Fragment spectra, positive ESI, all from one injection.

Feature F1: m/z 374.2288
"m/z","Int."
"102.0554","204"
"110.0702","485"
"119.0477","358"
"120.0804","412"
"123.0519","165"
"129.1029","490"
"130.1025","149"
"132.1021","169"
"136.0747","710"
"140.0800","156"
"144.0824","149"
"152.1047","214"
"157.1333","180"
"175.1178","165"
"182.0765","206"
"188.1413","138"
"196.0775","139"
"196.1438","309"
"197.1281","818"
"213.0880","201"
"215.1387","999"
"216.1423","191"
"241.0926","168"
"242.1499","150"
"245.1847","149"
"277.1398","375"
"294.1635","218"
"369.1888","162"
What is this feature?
Ion formula probably C17H32N3O6+. This scan alone may not settle the call. (p = 0.75). It comes off at 3.4 min.
Possible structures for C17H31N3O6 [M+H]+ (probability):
Glu-Leu-Leu, CC(C)CC(NC(=O)C(CC(C)C)NC(=O)C(N)CCC(=O)O)C(=O)O 0.07
Glu-Leu-Ile, CCC(C)C(NC(=O)C(CC(C)C)NC(=O)C(N)CCC(=O)O)C(=O)O 0.05
CC(C)CC(NC(=O)C(CC(C)C)NC(=O)CCC(N)C(=O)O)C(=O)O 0.05
Glu-Ile-Leu, CCC(C)C(NC(=O)C(N)CCC(=O)O)C(=O)NC(CC(C)C)C(=O)O 0.04
something else 0.79
Assigned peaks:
102.0554 = C4H8NO2+
110.0702 = C5H8N3+
119.0477 = C6H5N3+•
120.0804 = C8H10N+
132.1021 = C6H14NO2+
136.0747 = C8H10NO+
157.1333 = C8H17N2O+
182.0765 = C4H12N3O5+
196.1438 = C10H18N3O+
197.1281 = C10H17N2O2+
215.1387 = C10H19N2O3+
241.0926 = C11H15NO5+•
242.1499 = C11H20N3O3+
245.1847 = C12H25N2O3+
277.1398 = C11H21N2O6+ loss of C6H11N
294.1635 = C11H24N3O6+ loss of C6H8

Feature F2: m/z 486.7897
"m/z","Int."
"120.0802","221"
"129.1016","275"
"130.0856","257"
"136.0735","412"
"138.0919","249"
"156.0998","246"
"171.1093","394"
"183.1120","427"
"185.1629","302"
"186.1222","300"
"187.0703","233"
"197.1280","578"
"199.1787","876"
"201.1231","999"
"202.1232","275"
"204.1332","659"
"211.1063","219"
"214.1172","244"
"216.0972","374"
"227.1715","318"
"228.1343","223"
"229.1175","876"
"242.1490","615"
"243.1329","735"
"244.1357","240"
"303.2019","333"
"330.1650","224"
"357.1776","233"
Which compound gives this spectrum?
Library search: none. No formula scored well. Low-mass fragments fit 138.0919 C8H12NO+, 120.0802 C8H10N+. It comes off at 3.2 min.

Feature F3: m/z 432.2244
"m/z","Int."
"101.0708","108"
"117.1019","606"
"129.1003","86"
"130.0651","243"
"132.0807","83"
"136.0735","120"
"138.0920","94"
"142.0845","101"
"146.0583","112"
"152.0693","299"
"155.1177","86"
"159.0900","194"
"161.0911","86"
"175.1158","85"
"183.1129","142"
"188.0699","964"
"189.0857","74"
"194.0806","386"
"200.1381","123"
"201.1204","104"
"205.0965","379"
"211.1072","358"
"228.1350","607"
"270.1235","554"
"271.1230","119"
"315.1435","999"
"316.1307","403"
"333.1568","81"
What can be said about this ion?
Likely CC(C)C(N)C(=O)NC(CCC(N)=O)C(=O)NC(Cc1c[nH]c2ccccc12)C(=O)O or a close isomer (C21H29N5O5, [M+H]+). (p = 0.75). It comes off at 3.5 min.
Possible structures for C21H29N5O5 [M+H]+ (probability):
CC(C)C(N)C(=O)NC(CCC(N)=O)C(=O)NC(Cc1c[nH]c2ccccc12)C(=O)O 0.75
something else 0.25
Assigned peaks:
101.0708 = C4H9N2O+
117.1019 = C5H13N2O+
130.0651 = C9H8N+
132.0807 = C9H10N+
146.0583 = C7H6N4+•
152.0693 = C8H10NO2+
155.1177 = C8H15N2O+
161.0911 = C6H13N2O3+
183.1129 = C9H15N2O2+
188.0699 = C11H10NO2+
189.0857 = C7H13N2O4+
194.0806 = C10H12NO3+
200.1381 = C9H18N3O2+
205.0965 = C11H13N2O2+
211.1072 = C10H15N2O3+
270.1235 = C15H16N3O2+
271.1230 = C19H15N2+
315.1435 = C16H19N4O3+

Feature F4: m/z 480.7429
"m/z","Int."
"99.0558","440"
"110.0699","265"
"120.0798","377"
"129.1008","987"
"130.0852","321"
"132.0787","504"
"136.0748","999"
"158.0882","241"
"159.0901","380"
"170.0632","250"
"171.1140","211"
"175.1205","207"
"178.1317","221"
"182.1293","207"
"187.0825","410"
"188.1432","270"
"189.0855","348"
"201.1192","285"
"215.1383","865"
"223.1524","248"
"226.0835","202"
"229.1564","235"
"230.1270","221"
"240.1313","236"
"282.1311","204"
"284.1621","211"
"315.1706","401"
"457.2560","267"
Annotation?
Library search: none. No formula scored well. Low-mass fragments fit 120.0798 C8H10N+, 99.0558 C4H7N2O+. It comes off at 3.3 min.

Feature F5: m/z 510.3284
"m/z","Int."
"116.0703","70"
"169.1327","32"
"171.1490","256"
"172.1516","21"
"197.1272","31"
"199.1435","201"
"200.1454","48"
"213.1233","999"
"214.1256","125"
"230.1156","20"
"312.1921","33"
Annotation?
Likely CC(C)C(N)C(=O)NC(C(=O)NC(C(=O)N1CCCC1C(=O)N1CCCC1C(=O)O)C(C)C)C(C)C or a close isomer (C25H43N5O6, [M+H]+). Class: Polypeptides. (p = 0.78). It comes off at 3.0 min.
Possible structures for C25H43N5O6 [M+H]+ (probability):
CC(C)C(N)C(=O)NC(C(=O)NC(C(=O)N1CCCC1C(=O)N1CCCC1C(=O)O)C(C)C)C(C)C 0.78
something else 0.22
Assigned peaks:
116.0703 = C5H10NO2+
171.1490 = C9H19N2O+
199.1435 = C10H19N2O2+
213.1233 = C10H17N2O3+

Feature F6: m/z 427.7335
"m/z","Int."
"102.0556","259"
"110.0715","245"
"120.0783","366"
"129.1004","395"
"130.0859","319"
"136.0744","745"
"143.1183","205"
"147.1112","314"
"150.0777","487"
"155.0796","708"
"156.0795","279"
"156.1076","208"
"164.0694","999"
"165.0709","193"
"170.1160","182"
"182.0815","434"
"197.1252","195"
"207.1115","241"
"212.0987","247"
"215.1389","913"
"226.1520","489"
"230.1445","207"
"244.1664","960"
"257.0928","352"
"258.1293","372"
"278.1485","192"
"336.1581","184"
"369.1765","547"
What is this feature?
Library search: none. No formula scored well. Low-mass fragments fit 156.0795 C11H10N+, 143.1183 C7H15N2O+, 102.0556 C4H8NO2+. It comes off at 3.1 min.

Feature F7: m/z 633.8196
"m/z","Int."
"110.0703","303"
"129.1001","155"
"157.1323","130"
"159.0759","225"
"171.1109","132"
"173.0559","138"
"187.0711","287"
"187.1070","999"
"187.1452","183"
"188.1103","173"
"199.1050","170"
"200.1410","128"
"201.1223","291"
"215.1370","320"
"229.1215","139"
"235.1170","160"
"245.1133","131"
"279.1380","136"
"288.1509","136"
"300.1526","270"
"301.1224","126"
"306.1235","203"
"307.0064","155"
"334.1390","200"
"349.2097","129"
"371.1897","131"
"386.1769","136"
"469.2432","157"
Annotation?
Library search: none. No formula scored well. Low-mass fragments fit 159.0759 C6H11N2O3+, 110.0703 C5H8N3+. It comes off at 3.5 min.

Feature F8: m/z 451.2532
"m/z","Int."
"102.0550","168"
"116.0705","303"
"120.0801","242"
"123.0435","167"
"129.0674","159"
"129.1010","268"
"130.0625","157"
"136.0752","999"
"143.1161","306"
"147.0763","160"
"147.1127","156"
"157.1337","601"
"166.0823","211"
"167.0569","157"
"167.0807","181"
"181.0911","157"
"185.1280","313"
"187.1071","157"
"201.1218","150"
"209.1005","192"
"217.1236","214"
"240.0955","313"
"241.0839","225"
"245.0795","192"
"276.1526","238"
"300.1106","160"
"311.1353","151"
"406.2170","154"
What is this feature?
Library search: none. No formula scored well. Low-mass fragments fit 157.1337 C8H17N2O+, 120.0801 C8H10N+, 116.0705 C5H10NO2+, 102.0550 C4H8NO2+. It comes off at 3.1 min.

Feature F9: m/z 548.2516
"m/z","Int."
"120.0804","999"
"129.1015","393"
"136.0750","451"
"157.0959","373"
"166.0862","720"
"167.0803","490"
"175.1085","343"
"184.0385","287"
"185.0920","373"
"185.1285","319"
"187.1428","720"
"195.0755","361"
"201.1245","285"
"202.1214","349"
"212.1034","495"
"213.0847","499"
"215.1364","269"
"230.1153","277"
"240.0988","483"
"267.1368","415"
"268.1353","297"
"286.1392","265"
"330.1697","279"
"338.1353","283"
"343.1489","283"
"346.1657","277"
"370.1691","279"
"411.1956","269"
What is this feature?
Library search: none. No formula scored well. Low-mass fragments fit 120.0804 C8H10N+. It comes off at 3.2 min.

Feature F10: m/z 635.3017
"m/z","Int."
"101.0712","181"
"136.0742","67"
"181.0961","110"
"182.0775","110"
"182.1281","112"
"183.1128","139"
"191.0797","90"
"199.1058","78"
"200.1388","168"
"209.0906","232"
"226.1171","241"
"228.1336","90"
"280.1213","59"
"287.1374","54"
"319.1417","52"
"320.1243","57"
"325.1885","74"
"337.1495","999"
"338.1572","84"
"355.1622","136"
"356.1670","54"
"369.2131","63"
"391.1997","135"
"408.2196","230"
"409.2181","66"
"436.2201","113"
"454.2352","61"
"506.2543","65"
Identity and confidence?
Tentatively CC(C)C(NC(=O)C(CCC(N)=O)NC(=O)C1CCCN1C(=O)C(N)CCC(=O)O)C(=O)NC(Cc1ccc(O)cc1)C(=O)O or a related isomer (C29H42N6O10, [M+H]+). (p = 0.61). It comes off at 2.9 min.
Possible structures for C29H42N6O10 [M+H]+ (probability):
CC(C)C(NC(=O)C(CCC(N)=O)NC(=O)C1CCCN1C(=O)C(N)CCC(=O)O)C(=O)NC(Cc1ccc(O)cc1)C(=O)O 0.61
something else 0.39
Assigned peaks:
101.0712 = C4H9N2O+
181.0961 = C9H13N2O2+
182.1281 = C9H16N3O+
183.1128 = C9H15N2O2+
200.1388 = C9H18N3O2+
209.0906 = C10H13N2O3+
226.1171 = C10H16N3O3+
228.1336 = C10H18N3O3+
287.1374 = C16H19N2O3+
320.1243 = C15H18N3O5+
369.2131 = C17H29N4O5+
391.1997 = C24H27N2O3+

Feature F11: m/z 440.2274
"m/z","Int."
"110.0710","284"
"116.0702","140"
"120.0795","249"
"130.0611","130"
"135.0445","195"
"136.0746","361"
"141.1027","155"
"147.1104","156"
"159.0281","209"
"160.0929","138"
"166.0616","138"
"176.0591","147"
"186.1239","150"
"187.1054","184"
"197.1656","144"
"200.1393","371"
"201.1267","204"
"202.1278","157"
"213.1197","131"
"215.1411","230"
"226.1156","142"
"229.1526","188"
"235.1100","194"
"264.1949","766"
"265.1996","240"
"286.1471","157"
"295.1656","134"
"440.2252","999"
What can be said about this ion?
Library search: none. No formula scored well. Precursor loses C6H8O6 to 264.1949. Low-mass fragments fit 141.1027 C7H13N2O+, 116.0702 C5H10NO2+. It comes off at 3.3 min.

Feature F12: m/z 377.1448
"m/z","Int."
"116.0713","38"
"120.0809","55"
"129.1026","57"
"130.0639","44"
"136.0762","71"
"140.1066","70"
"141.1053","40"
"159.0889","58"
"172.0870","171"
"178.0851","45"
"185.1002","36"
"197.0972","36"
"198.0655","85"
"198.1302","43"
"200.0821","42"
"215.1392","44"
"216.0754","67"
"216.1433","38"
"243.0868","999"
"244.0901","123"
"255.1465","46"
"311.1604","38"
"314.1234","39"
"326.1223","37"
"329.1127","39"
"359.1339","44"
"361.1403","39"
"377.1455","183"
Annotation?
[M+H]+ of C17H20N4O6; best candidate, uncertain: Riboflavin, Cc1cc2nc3c(=O)[nH]c(=O)nc-3n(CC(O)C(O)C(O)CO)c2cc1C. Class: Pteridines and derivatives. This scan alone may not settle the call. (p = 0.54). It comes off at 3.2 min.
Possible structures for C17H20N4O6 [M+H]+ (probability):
Riboflavin, Cc1cc2nc3c(=O)[nH]c(=O)nc-3n(CC(O)C(O)C(O)CO)c2cc1C 0.54
Cc1ccc2c(nc3c(=O)[nH]c(=O)nc-3n2CC(O)C(O)C(O)CO)c1C 0.06
something else 0.40
Assigned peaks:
120.0809 = C8H10N+
129.1026 = C6H13N2O+
130.0639 = C9H8N+
136.0762 = C8H10NO+
140.1066 = C8H14NO+
172.0870 = C10H10N3+
178.0851 = C10H12NO2+
198.0655 = C11H8N3O+
200.0821 = C11H10N3O+
216.0754 = C11H10N3O2+
359.1339 = C17H19N4O5+ loss of H2O
377.1455 = C17H21N4O6+ (precursor)

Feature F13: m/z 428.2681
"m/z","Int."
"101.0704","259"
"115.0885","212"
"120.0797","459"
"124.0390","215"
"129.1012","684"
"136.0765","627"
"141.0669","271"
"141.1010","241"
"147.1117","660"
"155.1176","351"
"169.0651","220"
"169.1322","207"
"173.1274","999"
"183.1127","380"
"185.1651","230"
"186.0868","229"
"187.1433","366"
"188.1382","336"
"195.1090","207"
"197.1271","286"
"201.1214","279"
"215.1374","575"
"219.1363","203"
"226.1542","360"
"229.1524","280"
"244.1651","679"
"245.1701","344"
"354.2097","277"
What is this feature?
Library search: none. No formula scored well. Low-mass fragments fit 147.1117 C6H15N2O2+, 120.0797 C8H10N+, 101.0704 C4H9N2O+. It comes off at 3.4 min.

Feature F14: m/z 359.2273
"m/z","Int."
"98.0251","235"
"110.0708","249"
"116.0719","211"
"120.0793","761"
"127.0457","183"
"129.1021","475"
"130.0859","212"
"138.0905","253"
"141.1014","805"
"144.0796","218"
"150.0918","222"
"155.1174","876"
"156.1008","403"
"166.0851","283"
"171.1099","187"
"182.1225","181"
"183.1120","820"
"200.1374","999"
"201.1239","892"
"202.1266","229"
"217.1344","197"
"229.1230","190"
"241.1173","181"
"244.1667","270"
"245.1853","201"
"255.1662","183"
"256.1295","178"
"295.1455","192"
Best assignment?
Composition C16H31N4O5+; not identified further. Class: Polypeptides. (p = 0.93). It comes off at 3.4 min.
Assigned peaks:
110.0708 = C5H8N3+
129.1021 = C6H13N2O+
130.0859 = C6H12NO2+
138.0905 = C8H12NO+
141.1014 = C7H13N2O+
144.0796 = C10H10N+
150.0918 = C9H12NO+
155.1174 = C8H15N2O+
156.1008 = C8H14NO2+
166.0851 = C9H12NO2+
183.1120 = C9H15N2O2+
201.1239 = C9H17N2O3+
241.1173 = C11H17N2O4+
245.1853 = C12H25N2O3+
255.1662 = C8H23N4O5+

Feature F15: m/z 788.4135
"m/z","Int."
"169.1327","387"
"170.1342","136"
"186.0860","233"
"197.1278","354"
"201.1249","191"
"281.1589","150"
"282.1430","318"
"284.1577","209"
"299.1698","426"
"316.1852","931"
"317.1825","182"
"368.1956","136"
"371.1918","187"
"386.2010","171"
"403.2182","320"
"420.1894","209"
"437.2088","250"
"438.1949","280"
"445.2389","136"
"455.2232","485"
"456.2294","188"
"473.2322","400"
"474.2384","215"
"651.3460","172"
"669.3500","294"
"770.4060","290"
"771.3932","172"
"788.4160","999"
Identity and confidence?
Ion formula probably C33H58N9O13+. (p = 0.68). It comes off at 3.3 min.
Assigned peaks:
169.1327 = C9H17N2O+
186.0860 = C7H12N3O3+
197.1278 = C10H17N2O2+
201.1249 = C12H15N3+•
284.1577 = C9H18N9O2+
368.1956 = C21H26N3O3+
669.3500 = C26H51N7O13+•
770.4060 = C33H56N9O12+ loss of H2O
788.4160 = C33H58N9O13+ (precursor)

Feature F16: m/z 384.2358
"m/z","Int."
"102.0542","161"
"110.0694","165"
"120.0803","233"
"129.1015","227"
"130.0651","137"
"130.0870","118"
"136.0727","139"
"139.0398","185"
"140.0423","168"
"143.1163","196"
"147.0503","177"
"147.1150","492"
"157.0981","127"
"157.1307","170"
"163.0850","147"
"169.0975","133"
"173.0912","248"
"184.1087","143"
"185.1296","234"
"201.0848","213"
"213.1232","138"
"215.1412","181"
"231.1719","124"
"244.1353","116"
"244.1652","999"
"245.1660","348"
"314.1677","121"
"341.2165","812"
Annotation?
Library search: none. No formula scored well. Low-mass fragments fit 173.0912 C7H13N2O3+, 130.0651 C9H8N+, 120.0803 C8H10N+, 102.0542 C4H8NO2+. It comes off at 3.4 min.

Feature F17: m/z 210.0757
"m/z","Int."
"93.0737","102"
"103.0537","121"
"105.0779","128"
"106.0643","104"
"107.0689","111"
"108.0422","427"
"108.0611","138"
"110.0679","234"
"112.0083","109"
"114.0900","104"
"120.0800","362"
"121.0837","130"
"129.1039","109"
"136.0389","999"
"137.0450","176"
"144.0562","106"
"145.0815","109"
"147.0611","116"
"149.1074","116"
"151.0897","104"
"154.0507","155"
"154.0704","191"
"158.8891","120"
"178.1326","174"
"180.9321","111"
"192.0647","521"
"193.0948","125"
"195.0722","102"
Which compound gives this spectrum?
Likely formula C10H11NO4 ([M+H]+, ion C10H12NO4+). It comes off at 3.1 min.

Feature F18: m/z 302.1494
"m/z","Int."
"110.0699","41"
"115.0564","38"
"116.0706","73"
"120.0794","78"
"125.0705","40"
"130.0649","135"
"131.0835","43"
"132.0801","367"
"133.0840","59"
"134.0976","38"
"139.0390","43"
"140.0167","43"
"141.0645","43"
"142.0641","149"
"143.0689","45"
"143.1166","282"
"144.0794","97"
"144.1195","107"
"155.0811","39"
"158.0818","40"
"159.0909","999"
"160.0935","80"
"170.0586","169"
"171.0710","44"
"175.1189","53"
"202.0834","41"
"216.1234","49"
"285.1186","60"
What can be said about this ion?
Likely trp-pro, NC(Cc1c[nH]c2ccccc12)C(=O)N1CCCC1C(=O)O or a close isomer (C16H19N3O3, [M+H]+). Class: Carboxylic acids and derivatives. (p = 0.79). It comes off at 3.2 min.
Possible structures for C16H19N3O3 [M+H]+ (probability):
trp-pro, NC(Cc1c[nH]c2ccccc12)C(=O)N1CCCC1C(=O)O 0.79
something else 0.21
Assigned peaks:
116.0706 = C5H10NO2+
120.0794 = C8H10N+
125.0705 = C6H9N2O+
130.0649 = C9H8N+
132.0801 = C9H10N+
139.0390 = C7H7O3+
141.0645 = C6H9N2O2+
142.0641 = C10H8N+
143.1166 = C7H15N2O+
144.0794 = C10H10N+
159.0909 = C10H11N2+
170.0586 = C11H8NO+

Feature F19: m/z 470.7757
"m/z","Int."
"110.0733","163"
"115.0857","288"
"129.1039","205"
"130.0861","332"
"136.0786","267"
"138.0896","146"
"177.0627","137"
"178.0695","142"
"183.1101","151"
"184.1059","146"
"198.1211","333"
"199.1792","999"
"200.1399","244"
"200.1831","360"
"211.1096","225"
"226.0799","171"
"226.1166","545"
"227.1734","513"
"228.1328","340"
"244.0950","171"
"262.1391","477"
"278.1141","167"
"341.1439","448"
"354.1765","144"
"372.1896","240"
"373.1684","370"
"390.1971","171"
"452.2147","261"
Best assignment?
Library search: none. No formula scored well. Low-mass fragments fit 130.0861 C6H12NO2+, 115.0857 C5H11N2O+. It comes off at 3.3 min.

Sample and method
Listed for the study as a whole: Homo sapiens, Rattus norvegicus
Instrument: maXis
Preparation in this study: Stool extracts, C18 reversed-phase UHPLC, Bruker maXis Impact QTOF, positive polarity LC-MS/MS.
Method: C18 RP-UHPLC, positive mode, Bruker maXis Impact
Material: stool
Title: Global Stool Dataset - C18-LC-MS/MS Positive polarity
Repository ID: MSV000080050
